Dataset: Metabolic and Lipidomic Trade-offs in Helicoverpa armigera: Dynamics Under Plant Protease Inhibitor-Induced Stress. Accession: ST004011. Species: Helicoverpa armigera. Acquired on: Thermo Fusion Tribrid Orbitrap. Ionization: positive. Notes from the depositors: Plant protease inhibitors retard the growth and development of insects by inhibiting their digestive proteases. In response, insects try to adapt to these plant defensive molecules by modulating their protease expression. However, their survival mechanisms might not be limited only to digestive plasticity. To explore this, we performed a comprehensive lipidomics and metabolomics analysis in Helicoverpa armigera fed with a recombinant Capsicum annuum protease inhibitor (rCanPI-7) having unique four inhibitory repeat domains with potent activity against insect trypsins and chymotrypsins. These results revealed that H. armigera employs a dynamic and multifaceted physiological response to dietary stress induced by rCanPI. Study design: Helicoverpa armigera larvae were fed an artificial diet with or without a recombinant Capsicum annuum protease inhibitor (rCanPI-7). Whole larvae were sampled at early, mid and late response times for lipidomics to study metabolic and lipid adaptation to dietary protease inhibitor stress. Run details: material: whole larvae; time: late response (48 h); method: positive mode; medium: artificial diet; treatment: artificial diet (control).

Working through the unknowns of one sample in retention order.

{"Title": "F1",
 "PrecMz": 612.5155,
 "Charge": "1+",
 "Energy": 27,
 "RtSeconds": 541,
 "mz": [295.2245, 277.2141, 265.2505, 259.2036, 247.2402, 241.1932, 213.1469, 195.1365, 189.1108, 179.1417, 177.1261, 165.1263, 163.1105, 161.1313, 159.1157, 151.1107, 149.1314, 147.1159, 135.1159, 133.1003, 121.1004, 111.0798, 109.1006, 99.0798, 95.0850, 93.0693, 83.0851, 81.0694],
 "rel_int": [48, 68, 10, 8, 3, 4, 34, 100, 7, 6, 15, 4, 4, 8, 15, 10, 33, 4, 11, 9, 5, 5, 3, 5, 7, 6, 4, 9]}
Ion C36H70NO6+, likely [M+NH4]+ of C36H66O6; structure open. Confidence 0.74.
Annotated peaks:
  81.0694 = C6H9+
  93.0693 = C7H9+
  95.0850 = C7H11+
  99.0798 = C6H11O+
  111.0798 = C7H11O+
  121.1004 = C9H13+
  133.1003 = C10H13+
  135.1159 = C10H15+
  149.1314 = C11H17+
  151.1107 = C10H15O+
  159.1157 = C12H15+
  161.1313 = C12H17+
  165.1263 = C11H17O+
  177.1261 = C12H17O+
  179.1417 = C12H19O+
  189.1108 = C9H17O4+
  195.1365 = C12H19O2+
  213.1469 = C12H21O3+
  241.1932 = C18H25+
  259.2036 = C18H27O+
  265.2505 = C18H33O+
  277.2141 = C18H29O2+
  295.2245 = C18H31O3+

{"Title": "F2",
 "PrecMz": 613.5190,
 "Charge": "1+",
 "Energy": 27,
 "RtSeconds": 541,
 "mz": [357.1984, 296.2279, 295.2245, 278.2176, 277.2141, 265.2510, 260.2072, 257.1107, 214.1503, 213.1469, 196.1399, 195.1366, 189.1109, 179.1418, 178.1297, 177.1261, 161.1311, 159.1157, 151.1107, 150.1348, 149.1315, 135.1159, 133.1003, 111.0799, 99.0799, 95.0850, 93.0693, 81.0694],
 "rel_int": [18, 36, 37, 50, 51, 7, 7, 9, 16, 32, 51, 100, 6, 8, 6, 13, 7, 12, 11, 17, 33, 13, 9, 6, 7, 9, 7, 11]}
Best ion formula, uncertain: C36H70NO6+. What was isolated is the M+1 isotope of that ion. Confidence 0.72.

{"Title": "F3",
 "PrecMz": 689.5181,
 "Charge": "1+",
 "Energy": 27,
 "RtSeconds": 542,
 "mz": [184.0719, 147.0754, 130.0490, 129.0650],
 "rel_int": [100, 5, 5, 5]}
Ion C37H74N2O7P+, likely [M+NH4]+ of C37H70NO7P; structure open. A better scan would help confirm this. Confidence 0.70.
Annotated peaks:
  129.0650 = C5H9N2O2+
  130.0490 = C5H8NO3+
  147.0754 = C5H11N2O3+
  184.0719 = C5H15NO4P+
